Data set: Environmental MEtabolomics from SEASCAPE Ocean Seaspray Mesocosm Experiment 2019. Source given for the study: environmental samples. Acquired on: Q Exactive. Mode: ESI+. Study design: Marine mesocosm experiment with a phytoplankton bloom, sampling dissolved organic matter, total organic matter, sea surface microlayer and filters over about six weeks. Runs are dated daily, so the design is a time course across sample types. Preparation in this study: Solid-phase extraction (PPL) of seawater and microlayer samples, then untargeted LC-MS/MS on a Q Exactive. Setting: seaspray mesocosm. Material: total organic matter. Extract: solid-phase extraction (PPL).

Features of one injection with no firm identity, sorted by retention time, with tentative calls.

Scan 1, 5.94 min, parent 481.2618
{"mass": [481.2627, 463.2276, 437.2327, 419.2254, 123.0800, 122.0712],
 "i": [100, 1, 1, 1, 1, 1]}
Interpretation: Best ion formula, uncertain: C20H42NaO11+. This scan alone may not settle the call.

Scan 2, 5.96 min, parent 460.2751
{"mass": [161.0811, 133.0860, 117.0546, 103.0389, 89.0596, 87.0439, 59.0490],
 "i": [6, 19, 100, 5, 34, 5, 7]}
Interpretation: Likely COC(=O)COCCOCCOCCOCCOCCOCCOCCOCCO (C19H38O11, [M+NH4]+). Class: Carboxylic acids and derivatives. (p = 0.73).
Peak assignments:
  59.0490: C3H7O+
  87.0439: C4H7O2+
  89.0596: C4H9O2+ from *CCOCCO
  103.0389: C4H7O3+
  117.0546: C5H9O3+
  133.0860: C6H13O3+ from *CCOCCOCCO
  161.0811: C7H13O4+
Possible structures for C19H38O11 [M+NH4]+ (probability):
  COC(=O)COCCOCCOCCOCCOCCOCCOCCOCCO 0.73
  O=C(O)CCOCCOCCOCCOCCOCCOCCOCCOCCO 0.05
  not listed 0.22

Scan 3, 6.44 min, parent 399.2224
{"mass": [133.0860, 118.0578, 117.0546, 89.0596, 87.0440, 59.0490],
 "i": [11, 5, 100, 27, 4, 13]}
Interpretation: Tentatively COC(=O)COCCOCCOCCOCCOCCOCCOCCO (C17H34O10, [M+H]+). (p = 0.60).
Peak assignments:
  59.0490: C3H7O+
  87.0440: C4H7O2+
  89.0596: C4H9O2+
  117.0546: C5H9O3+
  133.0860: C6H13O3+
Possible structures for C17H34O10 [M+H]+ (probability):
  COC(=O)COCCOCCOCCOCCOCCOCCOCCO 0.60
  O=C(O)CCOCCOCCOCCOCCOCCOCCOCCO 0.05
  not listed 0.35

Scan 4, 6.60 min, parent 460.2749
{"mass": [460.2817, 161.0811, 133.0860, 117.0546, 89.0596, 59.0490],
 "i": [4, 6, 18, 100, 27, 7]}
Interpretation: Likely COC(=O)COCCOCCOCCOCCOCCOCCOCCOCCO (C19H38O11, [M+NH4]+). Class: Carboxylic acids and derivatives. (p = 0.73).
Peak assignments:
  59.0490: C3H7O+
  89.0596: C4H9O2+ from *CCOCCO
  117.0546: C5H9O3+
  133.0860: C6H13O3+ from *CCOCCOCCO
  161.0811: C7H13O4+
Possible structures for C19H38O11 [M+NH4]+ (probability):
  COC(=O)COCCOCCOCCOCCOCCOCCOCCOCCO 0.73
  O=C(O)CCOCCOCCOCCOCCOCCOCCOCCOCCO 0.05
  not listed 0.22

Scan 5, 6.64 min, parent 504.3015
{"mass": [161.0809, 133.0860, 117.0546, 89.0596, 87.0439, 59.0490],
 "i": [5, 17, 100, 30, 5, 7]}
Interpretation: Likely COC(=O)COCCOCCOCCOCCOCCOCCOCCOCCOCCO (C21H42O12, [M+NH4]+). Class: Carboxylic acids and derivatives. (p = 0.79).
Peak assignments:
  59.0490: C3H7O+
  87.0439: C4H7O2+
  89.0596: C4H9O2+ from *CCOCCO
  117.0546: C5H9O3+
  133.0860: C6H13O3+ from *CCOCCOCCO
  161.0809: C7H13O4+
Possible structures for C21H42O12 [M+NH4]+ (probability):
  COC(=O)COCCOCCOCCOCCOCCOCCOCCOCCOCCO 0.79
  not listed 0.21

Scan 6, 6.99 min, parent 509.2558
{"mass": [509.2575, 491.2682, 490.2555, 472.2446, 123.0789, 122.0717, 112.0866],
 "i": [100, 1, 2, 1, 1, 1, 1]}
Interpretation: The ion is C21H42NaO12+. This ion alone may not settle the call.

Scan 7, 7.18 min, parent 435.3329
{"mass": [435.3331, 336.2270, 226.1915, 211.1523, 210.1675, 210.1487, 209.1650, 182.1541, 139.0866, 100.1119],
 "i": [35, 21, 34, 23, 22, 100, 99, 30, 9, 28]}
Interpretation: Ion C24H43N4O3+, likely [M+H]+ of C24H42N4O3; structure open. (p = 0.75).
Peak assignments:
  100.1119: C6H14N+
  139.0866: C7H11N2O+
  182.1541: C11H20NO+
  209.1650: C12H21N2O+
  210.1487: C12H20NO2+
  226.1915: C12H24N3O+
  435.3331: precursor

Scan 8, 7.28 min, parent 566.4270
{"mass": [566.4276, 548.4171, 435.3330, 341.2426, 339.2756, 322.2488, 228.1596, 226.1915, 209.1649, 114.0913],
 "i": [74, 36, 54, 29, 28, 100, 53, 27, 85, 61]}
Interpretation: Best ion formula, uncertain: C30H56N5O5+. (p = 0.64).
Peak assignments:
  114.0913: C6H12NO+
  209.1649: C12H21N2O+
  226.1915: C12H24N3O+
  228.1596: C12H22NO3+
  322.2488: C18H32N3O2+
  339.2756: C18H35N4O2+
  341.2426: C18H33N2O4+
  435.3330: C24H43N4O3+
  548.4171: C30H54N5O4+ loss of H2O
  566.4276: precursor
Possible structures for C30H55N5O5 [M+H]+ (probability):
  O=C1CCCCCNC(=O)CCCCCNC(=O)CCCCCNC(=O)CCCCCNC(=O)CCCCCN1 0.11
  N#CCCCCCNC(=O)CCCCCNC(=O)CCCCCNC(=O)CCCCCNC(=O)CCCCCO (in silico) 0.07
  not listed 0.82

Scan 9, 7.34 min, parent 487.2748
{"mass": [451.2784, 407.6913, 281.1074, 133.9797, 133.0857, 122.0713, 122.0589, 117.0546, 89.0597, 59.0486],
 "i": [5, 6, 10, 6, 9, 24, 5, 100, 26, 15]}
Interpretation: Best ion formula, uncertain: C21H43O12+. This ion alone may not settle the call. (p = 0.82).
Peak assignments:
  59.0486: C3H7O+
  89.0597: C4H9O2+
  117.0546: C5H9O3+
  133.0857: C6H13O3+

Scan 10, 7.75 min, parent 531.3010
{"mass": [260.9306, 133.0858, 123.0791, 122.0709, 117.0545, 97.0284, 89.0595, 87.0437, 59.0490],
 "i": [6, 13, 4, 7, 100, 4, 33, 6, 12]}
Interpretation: Tentatively COC(=O)COCCOCCOCCOCCOCCOCCOCCOCCOCCOCCO (C23H46O13, [M+H]+). Class: Carboxylic acids and derivatives. (p = 0.67).
Peak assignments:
  59.0490: C3H7O+
  87.0437: C4H7O2+
  89.0595: C4H9O2+
  97.0284: C5H5O2+
  117.0545: C5H9O3+
  133.0858: C6H13O3+
Possible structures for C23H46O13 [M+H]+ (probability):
  COC(=O)COCCOCCOCCOCCOCCOCCOCCOCCOCCOCCO 0.67
  O=C(O)CCOCCOCCOCCOCCOCCOCCOCCOCCOCCOCCO 0.03
  not listed 0.30

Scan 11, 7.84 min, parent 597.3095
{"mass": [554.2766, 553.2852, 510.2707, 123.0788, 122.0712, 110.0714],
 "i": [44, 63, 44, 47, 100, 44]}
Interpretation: The ion is C25H50NaO14+. This ion alone may not settle the call.

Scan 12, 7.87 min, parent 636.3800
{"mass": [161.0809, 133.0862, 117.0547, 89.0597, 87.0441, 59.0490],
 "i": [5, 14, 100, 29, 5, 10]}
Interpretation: Likely COC(=O)COCCOCCOCCOCCOCCOCCOCCOCCOCCOCCOCCOCCO (C27H54O15, [M+NH4]+). (p = 0.74).
Peak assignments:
  59.0490: C3H7O+
  87.0441: C4H7O2+
  89.0597: C4H9O2+ from *CCOCCO
  117.0547: C5H9O3+
  133.0862: C6H13O3+ from *CCOCCOCCO
  161.0809: C7H13O4+
Possible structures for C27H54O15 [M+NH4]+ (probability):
  COC(=O)COCCOCCOCCOCCOCCOCCOCCOCCOCCOCCOCCOCCO 0.74
  O=C(O)CCOCCOCCOCCOCCOCCOCCOCCOCCOCCOCCOCCOCCO 0.06
  not listed 0.20

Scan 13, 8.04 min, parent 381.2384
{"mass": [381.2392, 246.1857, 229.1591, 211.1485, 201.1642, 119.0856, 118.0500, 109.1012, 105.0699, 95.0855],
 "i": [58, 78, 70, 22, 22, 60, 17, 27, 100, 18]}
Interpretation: Tentative formulas, best first: C20H33N2O5+ 0.66. Top candidate: [M+H]+ of C20H32N2O5. Assuming C20H33N2O5+: peaks explained: 246.1857 C16H24NO+, 229.1591 C16H21O+, 201.1642 C15H21+, 119.0856 C9H11+, 118.0500 C4H8NO3+, 109.1012 C8H13+, 105.0699 C8H9+, 95.0855 C7H11+.

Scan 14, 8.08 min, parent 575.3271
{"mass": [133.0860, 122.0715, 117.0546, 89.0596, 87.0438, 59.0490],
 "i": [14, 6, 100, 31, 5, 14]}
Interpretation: Tentatively COC(=O)COCCOCCOCCOCCOCCOCCOCCOCCOCCOCCOCCO (C25H50O14, [M+H]+). Class: Carboxylic acids and derivatives. (p = 0.68).
Peak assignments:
  59.0490: C3H7O+
  87.0438: C4H7O2+
  89.0596: C4H9O2+
  117.0546: C5H9O3+
  133.0860: C6H13O3+
Possible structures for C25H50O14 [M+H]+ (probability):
  COC(=O)COCCOCCOCCOCCOCCOCCOCCOCCOCCOCCOCCO 0.68
  not listed 0.32

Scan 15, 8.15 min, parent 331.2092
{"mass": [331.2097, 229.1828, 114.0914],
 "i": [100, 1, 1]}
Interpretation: The ion is C15H32NaO6+. This ion alone may not settle the call.

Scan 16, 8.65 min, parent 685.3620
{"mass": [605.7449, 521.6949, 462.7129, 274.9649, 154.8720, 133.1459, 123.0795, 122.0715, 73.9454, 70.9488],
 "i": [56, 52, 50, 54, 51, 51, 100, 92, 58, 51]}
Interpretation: The ion is C29H58NaO16+. This ion alone may not settle the call.

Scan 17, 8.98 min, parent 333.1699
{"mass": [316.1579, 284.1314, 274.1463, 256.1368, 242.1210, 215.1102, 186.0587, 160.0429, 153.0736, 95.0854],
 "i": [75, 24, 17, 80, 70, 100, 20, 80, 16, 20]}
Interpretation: By mass alone: 95.0854 C7H11+.

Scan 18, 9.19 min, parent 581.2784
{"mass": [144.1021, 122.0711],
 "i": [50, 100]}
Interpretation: Tentatively COC(=O)COCCOCCOCCOCCOCCOCCOCCOCCOCCOCC(=O)OC (C24H46O14, [M+Na]+). This ion alone may not settle the call. (p = 0.51)

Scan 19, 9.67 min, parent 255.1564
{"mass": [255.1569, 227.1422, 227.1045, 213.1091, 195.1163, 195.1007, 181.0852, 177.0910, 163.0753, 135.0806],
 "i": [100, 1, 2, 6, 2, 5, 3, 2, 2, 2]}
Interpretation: Precursor loses C3H6 to 213.1091.

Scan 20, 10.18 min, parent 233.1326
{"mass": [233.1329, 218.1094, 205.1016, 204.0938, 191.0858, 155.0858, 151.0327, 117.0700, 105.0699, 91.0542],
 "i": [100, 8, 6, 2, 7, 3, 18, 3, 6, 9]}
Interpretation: Best ion formula, uncertain: C18H17+. (p = 0.81).
Peak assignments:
  91.0542: C7H7+
  105.0699: C8H9+
  117.0700: C9H9+
  155.0858: C12H11+ loss of C6H6
  191.0858: C15H11+ loss of C3H6
  204.0938: C16H12+•
  205.1016: C16H13+ loss of C2H4
  218.1094: C17H14+•
  233.1329: precursor

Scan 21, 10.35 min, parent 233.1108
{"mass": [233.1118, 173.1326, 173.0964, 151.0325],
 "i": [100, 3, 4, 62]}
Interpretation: [M+H]+ of C13H16N2S; a weak lead is N-Cyclohexyl-1,3-benzothiazol-2-amine, c1ccc2sc(NC3CCCCC3)nc2c1 or something close to it. This scan alone may not settle the call. (p = 0.54).
Peak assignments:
  151.0325: C7H7N2S+ loss of C6H10
  173.1326: C13H17+ loss of N2S
  233.1118: precursor
Possible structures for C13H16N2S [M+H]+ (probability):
  N-Cyclohexyl-1,3-benzothiazol-2-amine, c1ccc2sc(NC3CCCCC3)nc2c1 0.31
  3-cyclohexyl-1H-benzimidazole-2-thione, S=c1[nH]c2ccccc2n1C1CCCCC1 0.03
  not listed 0.66

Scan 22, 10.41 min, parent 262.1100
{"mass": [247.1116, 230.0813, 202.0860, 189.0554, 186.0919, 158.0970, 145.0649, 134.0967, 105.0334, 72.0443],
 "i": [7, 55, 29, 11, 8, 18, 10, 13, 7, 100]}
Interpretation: By mass alone: 134.0967 C9H12N+, 72.0443 C3H6NO+.

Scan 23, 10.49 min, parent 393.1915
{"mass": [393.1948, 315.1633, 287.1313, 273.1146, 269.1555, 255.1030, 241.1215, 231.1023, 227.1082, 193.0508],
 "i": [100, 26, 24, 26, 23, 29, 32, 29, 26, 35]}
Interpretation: The ion is C21H29O7+. This scan alone may not settle the call.

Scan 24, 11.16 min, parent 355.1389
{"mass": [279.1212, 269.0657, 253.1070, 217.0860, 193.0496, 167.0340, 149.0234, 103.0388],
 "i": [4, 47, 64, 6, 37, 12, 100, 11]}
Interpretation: Ion C17H23O8+, likely [M+H]+ of C17H22O8; structure open. Class: Benzene and substituted derivatives. (p = 0.89).
Peak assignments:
  103.0388: C4H7O3+
  149.0234: C8H5O3+
  167.0340: C8H7O4+
  193.0496: C10H9O4+
  217.0860: C13H13O3+
  253.1070: C13H17O5+
  269.0657: C12H13O7+ loss of C5H10O

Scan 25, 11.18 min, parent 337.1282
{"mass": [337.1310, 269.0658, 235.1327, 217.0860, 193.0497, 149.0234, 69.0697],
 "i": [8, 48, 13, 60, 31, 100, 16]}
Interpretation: Ion C17H21O7+, likely [M+H]+ of C17H20O7; structure open. Class: Benzene and substituted derivatives. (p = 0.79).
Peak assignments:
  69.0697: C5H9+
  149.0234: C8H5O3+
  193.0497: C10H9O4+
  217.0860: C13H13O3+
  235.1327: C14H19O3+
  269.0658: C12H13O7+ loss of C5H8
  337.1310: precursor

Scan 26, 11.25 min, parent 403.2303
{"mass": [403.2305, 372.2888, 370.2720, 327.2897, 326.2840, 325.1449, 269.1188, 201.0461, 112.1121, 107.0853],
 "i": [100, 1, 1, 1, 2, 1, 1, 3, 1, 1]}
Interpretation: Best ion formula, uncertain: C24H35O3S+. This scan alone may not settle the call.

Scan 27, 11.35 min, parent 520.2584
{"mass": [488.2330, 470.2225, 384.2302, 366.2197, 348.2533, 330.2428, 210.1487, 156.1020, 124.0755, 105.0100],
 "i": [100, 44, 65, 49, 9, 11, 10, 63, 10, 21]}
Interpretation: Best ion formula, uncertain: C26H44Cl2NO5+. (p = 0.67).
Peak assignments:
  105.0100: C4H6ClO+
  124.0755: C7H10NO+
  156.1020: C8H14NO2+
  210.1487: C12H20NO2+
  348.2533: C21H34NO3+
  366.2197: C21H33ClNO2+
  384.2302: C21H35ClNO3+
  470.2225: C25H38Cl2NO3+ loss of CH6O2
  488.2330: C25H40Cl2NO4+ loss of CH4O

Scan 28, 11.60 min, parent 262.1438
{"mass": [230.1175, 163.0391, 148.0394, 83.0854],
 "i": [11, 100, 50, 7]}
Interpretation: Likely methyl 2-(cyclohexylcarbamoyl)benzoate, COC(=O)c1ccccc1C(=O)NC1CCCCC1 (C15H19NO3, [M+H]+). Class: Benzene and substituted derivatives. (p = 0.71).
Peak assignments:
  83.0854: C6H11+ from *C1CCCCC1
  148.0394: C8H6NO2+
  163.0391: C9H7O3+ from *C(=O)c1ccccc1C(=O)OC
  230.1175: C14H16NO2+ loss of CH4O
Possible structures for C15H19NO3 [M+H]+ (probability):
  methyl 2-(cyclohexylcarbamoyl)benzoate, COC(=O)c1ccccc1C(=O)NC1CCCCC1 0.71
  not listed 0.29

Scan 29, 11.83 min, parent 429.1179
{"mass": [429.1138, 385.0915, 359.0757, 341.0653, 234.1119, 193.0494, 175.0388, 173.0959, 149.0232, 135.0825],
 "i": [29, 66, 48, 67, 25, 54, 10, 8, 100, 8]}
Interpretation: Ion C22H21O9+, likely [M+H]+ of C22H20O9; structure open. Class: Carboxylic acids and derivatives. (p = 0.85).
Peak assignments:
  149.0232: C8H5O3+
  173.0959: C12H13O+
  175.0388: C10H7O3+
  193.0494: C10H9O4+
  341.0653: C18H13O7+ loss of C4H8O2
  359.0757: C18H15O8+ loss of C4H6O
  385.0915: C20H17O8+ loss of C2H4O
  429.1138: precursor
Possible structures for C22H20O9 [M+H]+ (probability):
  O=C1OCCOCCOC(=O)c2cccc(c2)C(=O)OCCOC(=O)c2cccc1c2 0.27
  O=C1OCCOCCOC(=O)c2ccc(cc2)C(=O)OCCOC(=O)c2ccc1cc2 0.27
  not listed 0.46

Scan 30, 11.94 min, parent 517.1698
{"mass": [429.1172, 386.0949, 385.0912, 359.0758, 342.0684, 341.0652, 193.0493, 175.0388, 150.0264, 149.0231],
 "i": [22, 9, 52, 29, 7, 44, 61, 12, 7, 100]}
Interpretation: Ion C26H29O11+, likely [M+H]+ of C26H28O11; structure open. Class: Carboxylic acids and derivatives. (p = 0.90).
Peak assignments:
  149.0231: C8H5O3+
  175.0388: C10H7O3+
  193.0493: C10H9O4+
  341.0652: C18H13O7+
  359.0758: C18H15O8+
  385.0912: C20H17O8+
  429.1172: C22H21O9+ loss of C4H8O2
Possible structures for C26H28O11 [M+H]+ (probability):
  O=C1OCCOCCOCCOC(=O)c2ccc(cc2)C(=O)OCCOCCOC(=O)c2ccc1cc2 (in silico) 0.09
  O=C1OCCOCCOCCOCCOC(=O)c2ccc(cc2)C(=O)OCCOC(=O)c2ccc1cc2 (in silico) 0.03
  not listed 0.88
